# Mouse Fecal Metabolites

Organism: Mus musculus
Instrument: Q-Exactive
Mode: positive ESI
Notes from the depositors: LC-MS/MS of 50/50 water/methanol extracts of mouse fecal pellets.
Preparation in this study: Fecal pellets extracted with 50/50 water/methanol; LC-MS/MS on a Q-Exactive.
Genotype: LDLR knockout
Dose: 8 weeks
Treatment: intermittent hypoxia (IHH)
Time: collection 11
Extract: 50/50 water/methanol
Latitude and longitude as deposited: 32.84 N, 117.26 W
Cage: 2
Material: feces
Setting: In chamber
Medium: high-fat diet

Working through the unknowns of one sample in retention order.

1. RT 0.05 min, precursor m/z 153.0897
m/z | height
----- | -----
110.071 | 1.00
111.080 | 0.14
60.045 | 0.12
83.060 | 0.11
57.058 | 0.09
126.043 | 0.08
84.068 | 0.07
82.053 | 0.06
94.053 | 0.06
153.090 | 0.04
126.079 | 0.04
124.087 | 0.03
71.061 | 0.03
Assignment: Reads as inorganic or metal-containing ion. This scan alone may not settle the call. Confidence 0.75.

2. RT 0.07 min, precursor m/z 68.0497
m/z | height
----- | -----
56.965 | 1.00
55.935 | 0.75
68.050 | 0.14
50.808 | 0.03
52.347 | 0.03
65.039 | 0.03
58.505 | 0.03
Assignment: Tentative composition C4H6N+. May be an in-source fragment. Some main peaks are unassigned, so the spectrum may be mixed.

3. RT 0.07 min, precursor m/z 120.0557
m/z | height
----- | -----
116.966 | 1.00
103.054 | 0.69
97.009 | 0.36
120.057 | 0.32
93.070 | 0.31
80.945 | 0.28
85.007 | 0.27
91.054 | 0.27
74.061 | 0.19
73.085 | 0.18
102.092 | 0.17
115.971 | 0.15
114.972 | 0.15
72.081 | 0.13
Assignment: Composition C6H6N3+; not identified further. This scan alone may not settle the call. Some main peaks are unassigned, so the spectrum may be mixed.
